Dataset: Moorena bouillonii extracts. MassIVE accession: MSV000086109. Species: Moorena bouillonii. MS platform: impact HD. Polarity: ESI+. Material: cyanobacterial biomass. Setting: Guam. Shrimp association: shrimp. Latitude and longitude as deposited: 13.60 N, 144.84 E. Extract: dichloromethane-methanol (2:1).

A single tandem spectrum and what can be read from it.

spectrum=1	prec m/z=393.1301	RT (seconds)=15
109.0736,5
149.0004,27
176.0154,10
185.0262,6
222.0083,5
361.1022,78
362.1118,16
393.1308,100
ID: Best ion formula, uncertain: C18H21N2O8+. Confidence 0.59.
Chance of each structure for C18H20N2O8 [M+H]+: COC(=O)C1=C(C)NC(C)=C(C(=O)OC)C1c1cc(OC)c(O)c([N+](=O)[O-])c1 (0.39); none of these (0.61)
Annotated peaks: 361.1022: C17H17N2O7+; 362.1118: C17H18N2O7+•; 393.1308: C18H21N2O8+ precursor
